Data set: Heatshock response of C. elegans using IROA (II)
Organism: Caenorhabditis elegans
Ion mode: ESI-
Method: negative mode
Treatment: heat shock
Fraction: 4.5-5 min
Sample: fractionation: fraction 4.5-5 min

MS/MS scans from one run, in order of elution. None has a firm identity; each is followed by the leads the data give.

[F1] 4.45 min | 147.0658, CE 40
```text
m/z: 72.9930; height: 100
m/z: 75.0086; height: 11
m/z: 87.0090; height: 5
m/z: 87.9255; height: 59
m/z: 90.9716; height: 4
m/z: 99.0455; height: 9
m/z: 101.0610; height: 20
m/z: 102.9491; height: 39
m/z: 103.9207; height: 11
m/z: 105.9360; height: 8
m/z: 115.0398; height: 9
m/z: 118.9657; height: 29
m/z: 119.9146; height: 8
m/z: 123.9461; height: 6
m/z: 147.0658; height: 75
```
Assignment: Composition C6H11O4-; not identified further. The spectrum may be mixed.

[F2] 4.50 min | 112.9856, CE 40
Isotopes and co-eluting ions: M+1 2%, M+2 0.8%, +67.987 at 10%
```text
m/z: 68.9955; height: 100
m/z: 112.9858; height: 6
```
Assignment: Tentatively Trifluoroacetic acid, O=C(O)C(F)(F)F or a related isomer (C2HF3O2, [M-H]-). Estimated probability 0.52.
Peak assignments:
112.9858 C2F3O2- (precursor)
68.9955 CF3-
Chance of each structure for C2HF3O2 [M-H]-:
Trifluoroacetic acid, O=C(O)C(F)(F)F: 48%
none of these: 52%

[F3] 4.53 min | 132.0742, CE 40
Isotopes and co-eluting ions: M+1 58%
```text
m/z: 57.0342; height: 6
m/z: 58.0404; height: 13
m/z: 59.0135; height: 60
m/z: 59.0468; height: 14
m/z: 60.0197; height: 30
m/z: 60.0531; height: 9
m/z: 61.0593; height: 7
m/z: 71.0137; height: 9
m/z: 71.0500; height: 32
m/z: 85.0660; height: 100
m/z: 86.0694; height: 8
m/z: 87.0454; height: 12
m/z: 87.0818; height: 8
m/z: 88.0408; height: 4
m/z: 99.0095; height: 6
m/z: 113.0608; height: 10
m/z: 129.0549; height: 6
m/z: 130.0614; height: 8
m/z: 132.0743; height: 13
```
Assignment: Composition C6H11O3-; not identified further. What was isolated is the M+1 isotope of that ion. Estimated probability 0.94.

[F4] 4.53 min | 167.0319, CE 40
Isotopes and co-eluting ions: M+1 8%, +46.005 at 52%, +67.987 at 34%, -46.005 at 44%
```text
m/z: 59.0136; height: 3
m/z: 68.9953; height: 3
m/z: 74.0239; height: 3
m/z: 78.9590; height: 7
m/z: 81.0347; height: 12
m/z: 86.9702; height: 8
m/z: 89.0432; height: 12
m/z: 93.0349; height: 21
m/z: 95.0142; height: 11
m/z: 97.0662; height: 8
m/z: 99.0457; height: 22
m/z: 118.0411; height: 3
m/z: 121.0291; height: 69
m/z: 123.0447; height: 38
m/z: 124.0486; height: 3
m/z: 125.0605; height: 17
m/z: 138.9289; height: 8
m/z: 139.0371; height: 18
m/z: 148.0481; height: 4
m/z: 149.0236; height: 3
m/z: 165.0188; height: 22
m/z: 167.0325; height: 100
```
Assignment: Composition C6H8NaO4-; not identified further. Another ion of the same compound would help confirm this.

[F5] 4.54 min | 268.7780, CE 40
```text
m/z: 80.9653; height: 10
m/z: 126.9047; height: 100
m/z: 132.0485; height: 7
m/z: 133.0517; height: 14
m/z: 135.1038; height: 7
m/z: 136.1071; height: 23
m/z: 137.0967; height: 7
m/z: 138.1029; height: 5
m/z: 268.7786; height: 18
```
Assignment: Reads as inorganic or metal-containing ion. Estimated probability 0.80.

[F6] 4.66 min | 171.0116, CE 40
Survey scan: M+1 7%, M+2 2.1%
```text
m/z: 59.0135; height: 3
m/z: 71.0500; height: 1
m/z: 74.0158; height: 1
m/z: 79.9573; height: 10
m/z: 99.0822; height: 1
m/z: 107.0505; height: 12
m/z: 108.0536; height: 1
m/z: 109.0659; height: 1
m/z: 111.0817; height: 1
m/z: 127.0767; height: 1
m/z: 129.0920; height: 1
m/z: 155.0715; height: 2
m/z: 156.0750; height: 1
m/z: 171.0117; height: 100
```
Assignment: Likely p-Toluenesulfonic acid, Cc1ccc(S(=O)(=O)O)cc1 (C7H8O3S, [M-H]-). Estimated probability 0.83.
Peak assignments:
171.0117 C7H7O3S- (precursor)
107.0505 C7H7O-
71.0500 C4H7O-
59.0135 C2H3O2-
Chance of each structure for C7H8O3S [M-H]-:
p-Toluenesulfonic acid, Cc1ccc(S(=O)(=O)O)cc1: 83%
2-Methylbenzenesulfonic acid, Cc1ccccc1S(=O)(=O)O: 5%
none of these: 12%

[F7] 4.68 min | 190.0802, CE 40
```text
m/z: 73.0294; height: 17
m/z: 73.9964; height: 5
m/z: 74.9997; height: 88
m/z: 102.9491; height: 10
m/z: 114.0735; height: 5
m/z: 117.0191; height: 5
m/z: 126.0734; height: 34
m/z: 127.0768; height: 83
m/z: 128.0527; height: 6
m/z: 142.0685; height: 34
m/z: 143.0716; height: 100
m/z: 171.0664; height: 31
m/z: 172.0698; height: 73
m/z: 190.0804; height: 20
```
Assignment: Neutral losses: H2O to 172.0698.

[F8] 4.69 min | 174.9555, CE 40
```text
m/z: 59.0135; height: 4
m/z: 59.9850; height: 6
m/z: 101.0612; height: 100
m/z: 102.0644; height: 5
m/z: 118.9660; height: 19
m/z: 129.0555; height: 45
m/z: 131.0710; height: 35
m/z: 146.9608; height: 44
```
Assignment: Neutral losses: CO to 146.9608. The spectrum may be mixed.
